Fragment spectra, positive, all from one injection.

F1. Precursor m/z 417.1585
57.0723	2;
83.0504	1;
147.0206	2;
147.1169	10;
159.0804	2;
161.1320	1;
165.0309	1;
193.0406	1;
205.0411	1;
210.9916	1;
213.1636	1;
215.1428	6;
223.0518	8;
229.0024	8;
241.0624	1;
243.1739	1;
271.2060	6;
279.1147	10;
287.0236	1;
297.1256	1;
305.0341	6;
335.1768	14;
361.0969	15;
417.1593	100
Likely CC(C)(C)c1ccc(OP2OCC3(COP(O)OC3)CO2)c(C(C)(C)C)c1 (C19H30O6P2, [M+H]+). Likely class: Benzene and substituted derivatives. (p = 0.79). Observed at 282 s.
Structure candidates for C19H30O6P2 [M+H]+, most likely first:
  CC(C)(C)c1ccc(OP2OCC3(COP(O)OC3)CO2)c(C(C)(C)C)c1: 0.79
  something else: 0.21
Annotated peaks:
  83.0504 = C5H7O+
  147.0206 = C5H8O3P+
  147.1169 = C11H15+
  159.0804 = C11H11O+
  161.1320 = C12H17+
  210.9916 = C5H9O5P2+ from *P1OCC2(CO1)COP(O)OC2
  213.1636 = C16H21+
  215.1428 = C15H19O+
  223.0518 = C11H12O3P+ (C8H19O3P lost)
  229.0024 = C5H11O6P2+ from *OP1OCC2(COP(O)OC2)CO1
  243.1739 = C17H23O+ (C2H8O5P2 lost)
  305.0341 = C11H15O6P2+ (C8H16 lost)
  335.1768 = C19H28O3P+ (H3O3P lost)
  361.0969 = C15H23O6P2+ (C4H8 lost)
  417.1593 = precursor

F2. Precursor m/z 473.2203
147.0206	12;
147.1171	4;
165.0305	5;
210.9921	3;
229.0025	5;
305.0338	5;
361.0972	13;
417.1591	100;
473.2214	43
Ranked ion formulas (unconfirmed): C23H39O6P2+, score 0.16. Neutral losses: C4H8 to 417.1591. Observed at 283 s.

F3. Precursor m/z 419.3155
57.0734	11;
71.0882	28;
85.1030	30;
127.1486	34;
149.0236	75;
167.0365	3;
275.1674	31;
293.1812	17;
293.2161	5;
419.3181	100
Tentative composition C26H43O4+. This spectrum alone may not be enough to confirm it. Observed at 289 s.

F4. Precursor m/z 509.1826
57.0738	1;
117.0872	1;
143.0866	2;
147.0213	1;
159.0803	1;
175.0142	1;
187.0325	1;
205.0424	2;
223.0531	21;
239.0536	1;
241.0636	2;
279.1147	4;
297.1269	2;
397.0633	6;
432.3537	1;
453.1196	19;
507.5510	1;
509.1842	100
Likely metal adduct ion. (p = 0.66). Observed at 289 s.

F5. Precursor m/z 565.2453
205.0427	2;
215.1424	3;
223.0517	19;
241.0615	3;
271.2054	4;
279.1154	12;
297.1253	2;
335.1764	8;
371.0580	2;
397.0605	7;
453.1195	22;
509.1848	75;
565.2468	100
Tentative composition C29H43O7P2+. (p = 0.58). Observed at 289 s.
Annotated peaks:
  215.1424 = C15H19O+
  271.2054 = C19H27O+
  279.1154 = C15H20O3P+
  397.0605 = C17H19O7P2+ (C12H24 lost)
  509.1848 = C25H35O7P2+ (C4H8 lost)
  565.2468 = precursor

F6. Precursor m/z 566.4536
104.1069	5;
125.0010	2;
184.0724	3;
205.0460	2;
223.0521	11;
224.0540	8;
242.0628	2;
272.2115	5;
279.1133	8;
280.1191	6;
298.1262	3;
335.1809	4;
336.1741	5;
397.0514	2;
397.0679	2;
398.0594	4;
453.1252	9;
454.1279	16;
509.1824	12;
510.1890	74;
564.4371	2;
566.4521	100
Tentative composition C30H65NO6P+. Observed at 289 s.

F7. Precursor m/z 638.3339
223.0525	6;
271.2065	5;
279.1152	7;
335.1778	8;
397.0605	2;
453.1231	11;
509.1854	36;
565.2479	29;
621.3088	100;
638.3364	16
Tentative composition C33H54NO7P2+. (p = 0.59). Observed at 295 s.
Structure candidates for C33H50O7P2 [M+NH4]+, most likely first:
  CC(C)(C)c1ccc(OP2OCC3(CO2)COP(=O)(Oc2ccc(C(C)(C)C)cc2C(C)(C)C)OC3)c(C(C)(C)C)c1: 0.39
  something else: 0.61
Annotated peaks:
  223.0525 = C11H12O3P+
  271.2065 = C19H27O+
  279.1152 = C15H20O3P+
  453.1231 = C21H27O7P2+ (C12H27N lost)
  509.1854 = C25H35O7P2+ (C8H19N lost)
  565.2479 = C29H43O7P2+ (C4H11N lost)
  621.3088 = C33H51O7P2+ (NH3 lost)
  638.3364 = precursor

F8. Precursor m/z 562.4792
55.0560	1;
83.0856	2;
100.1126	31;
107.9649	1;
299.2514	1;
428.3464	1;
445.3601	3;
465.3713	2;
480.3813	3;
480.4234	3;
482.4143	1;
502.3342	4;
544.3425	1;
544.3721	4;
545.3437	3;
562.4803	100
Ranked ion formulas (unconfirmed): C35H64NO4+, score 0.11. Fragments with one fitting formula: 100.1126 C6H14N+, 83.0856 C6H11+. Observed at 301 s.

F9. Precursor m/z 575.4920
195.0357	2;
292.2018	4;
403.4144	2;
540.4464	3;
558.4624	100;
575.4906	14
Tentative composition C34H63N4O3+. (p = 0.51). Observed at 304 s.
Annotated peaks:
  558.4624 = C34H60N3O3+ (NH3 lost)
  575.4906 = precursor

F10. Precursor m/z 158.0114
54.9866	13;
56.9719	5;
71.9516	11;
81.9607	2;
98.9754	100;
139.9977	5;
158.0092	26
Likely inorganic or metal-containing ion. (p = 0.80). Observed at 304 s.

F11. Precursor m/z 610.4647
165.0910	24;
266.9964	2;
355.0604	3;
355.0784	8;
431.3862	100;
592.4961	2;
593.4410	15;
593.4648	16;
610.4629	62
Ranked ion formulas (unconfirmed): C33H65NNaO7+, score 0.36. Neutral losses: NH3 to 593.4410. Observed at 305 s.

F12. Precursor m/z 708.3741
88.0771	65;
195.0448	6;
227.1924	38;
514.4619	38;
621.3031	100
Tentative composition C39H51N5NaO6+. (p = 0.53). Observed at 308 s.
Structure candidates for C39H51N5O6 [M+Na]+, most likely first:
  O=C(CC1CC(C(=O)N2CCOCC2)C2(CCC3CCCC3)c3[nH]c4cc(-c5ccco5)ccc4c3CCN2C1=O)NCCN1CCOCC1: 0.33
  something else: 0.67
Annotated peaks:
  88.0771 = C4H10NO+
  195.0448 = C13H7O2+
  621.3031 = C35H42N4NaO5+ (C4H9NO lost)

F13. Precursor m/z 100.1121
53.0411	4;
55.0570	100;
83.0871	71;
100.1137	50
The ion is C6H14N+. Observed at 309 s.

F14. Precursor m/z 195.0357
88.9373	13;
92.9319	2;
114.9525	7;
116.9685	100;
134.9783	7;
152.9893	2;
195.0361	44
Likely inorganic or metal-containing ion. (p = 0.80). Observed at 309 s.

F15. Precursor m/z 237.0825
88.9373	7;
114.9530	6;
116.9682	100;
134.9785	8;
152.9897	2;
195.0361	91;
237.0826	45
Reads as calcium adduct ion (CaC8H21O3S+). (p = 0.93). Observed at 310 s.

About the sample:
Organism: Homo sapiens
Treatment: electroconvulsive therapy
Method: QTOF positive mode
Material: blood plasma
Clinical group: treatment-resistant depression
Time: about 3 weeks, before tenth ECT
Title: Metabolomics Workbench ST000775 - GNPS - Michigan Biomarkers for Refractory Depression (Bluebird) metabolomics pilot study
Tags: Metabolomics Workbench, ST000775, MS analysis
